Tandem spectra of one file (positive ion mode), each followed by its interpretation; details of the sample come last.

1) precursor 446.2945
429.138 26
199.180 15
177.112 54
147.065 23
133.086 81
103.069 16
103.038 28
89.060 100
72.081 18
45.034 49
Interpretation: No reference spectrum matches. No confident formula. Small ions: 103.038 C4H7O3+, 89.060 C4H9O2+, 72.081 C4H10N+, 45.034 C2H5O+. Often a marker: 89.060 (polyethylene glycol unit); isomers are possible.

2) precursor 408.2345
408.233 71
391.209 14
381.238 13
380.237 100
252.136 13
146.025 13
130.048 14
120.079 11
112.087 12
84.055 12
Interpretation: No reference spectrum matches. Ranked ion formulas (unconfirmed): C17H34N3O8+ (69% of fragment height). Mass differences fit NH3 to 391.209, CO to 380.237.

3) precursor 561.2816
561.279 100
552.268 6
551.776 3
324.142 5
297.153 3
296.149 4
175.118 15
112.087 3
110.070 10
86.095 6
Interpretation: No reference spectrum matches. No confident formula. Small ions: 86.095 C5H12N+. Often a marker: 86.095 (leucine or isoleucine immonium); isomers are possible.

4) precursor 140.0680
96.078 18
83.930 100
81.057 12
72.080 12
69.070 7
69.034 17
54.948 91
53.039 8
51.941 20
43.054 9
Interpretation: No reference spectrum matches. No confident formula. Mass differences fit CO2 to 96.078. Small ions: 72.080 C4H10N+, 69.070 C5H9+, 43.054 C3H7+.

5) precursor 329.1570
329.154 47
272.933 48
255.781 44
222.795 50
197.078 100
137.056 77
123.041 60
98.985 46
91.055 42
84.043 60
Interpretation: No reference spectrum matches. No confident formula. Small ions: 91.055 C7H7+. Often a marker: 91.055 (benzyl or tropylium); isomers are possible.

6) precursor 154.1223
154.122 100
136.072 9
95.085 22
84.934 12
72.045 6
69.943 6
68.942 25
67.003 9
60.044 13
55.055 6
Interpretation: Composition C9H16NO+; not identified further.

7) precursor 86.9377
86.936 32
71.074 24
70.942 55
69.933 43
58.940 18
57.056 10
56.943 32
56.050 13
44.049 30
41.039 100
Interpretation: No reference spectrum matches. No confident formula.

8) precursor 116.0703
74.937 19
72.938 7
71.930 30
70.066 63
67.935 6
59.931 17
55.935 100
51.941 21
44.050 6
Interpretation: Composition C5H10NO2+; not identified further. Some main peaks are unassigned, so the spectrum may be mixed.

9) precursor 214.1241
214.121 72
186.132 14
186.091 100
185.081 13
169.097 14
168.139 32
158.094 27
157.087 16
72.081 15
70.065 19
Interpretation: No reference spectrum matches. No confident formula. Small ions: 72.081 C4H10N+, 70.065 C4H8N+. Often a marker: 70.065 (proline immonium); isomers are possible.

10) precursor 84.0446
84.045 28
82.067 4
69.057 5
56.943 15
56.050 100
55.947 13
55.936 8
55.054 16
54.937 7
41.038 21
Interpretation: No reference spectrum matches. Ranked ion formulas (unconfirmed): C4H6NO+ (41% of fragment height). Mass differences fit CO to 56.050, HNCO to 41.038. Small ions: 56.050 C3H6N+, 41.038 C3H5+.

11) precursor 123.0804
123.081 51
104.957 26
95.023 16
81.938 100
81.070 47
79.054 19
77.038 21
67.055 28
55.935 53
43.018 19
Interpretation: Tentative composition C8H11O+. This spectrum alone may not be enough to confirm it. Some main peaks are unassigned, so the spectrum may be mixed.

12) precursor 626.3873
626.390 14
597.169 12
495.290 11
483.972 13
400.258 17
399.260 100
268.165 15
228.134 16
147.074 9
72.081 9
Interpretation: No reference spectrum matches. No confident formula. Small ions: 72.081 C4H10N+.

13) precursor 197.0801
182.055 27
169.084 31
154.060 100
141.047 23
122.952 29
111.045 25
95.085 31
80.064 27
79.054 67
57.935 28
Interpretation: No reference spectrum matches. No confident formula. Mass differences fit CO to 169.084. Small ions: 111.045 C6H7O2+, 79.054 C6H7+.

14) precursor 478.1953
469.734 8
461.230 8
427.821 9
340.190 8
267.121 100 C14H19O5+
235.096 27 C13H15O4+
197.078 24
180.992 8
139.078 6
44.050 7
Interpretation: C20H32NO12+; most likely C20H28O12 as [M+NH4]+. No structure assigned. A better scan would help confirm this.

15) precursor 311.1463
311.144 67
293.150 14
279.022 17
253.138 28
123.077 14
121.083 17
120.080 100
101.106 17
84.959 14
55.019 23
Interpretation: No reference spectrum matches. No confident formula. Small ions: 101.106 C5H13N2+, 55.019 C3H3O+.

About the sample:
Source: Homo sapiens
Acquired on: 6545 Q-TOF LC/MS
Dataset: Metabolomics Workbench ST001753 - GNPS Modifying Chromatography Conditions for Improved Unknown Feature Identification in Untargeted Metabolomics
Tags: GNPS
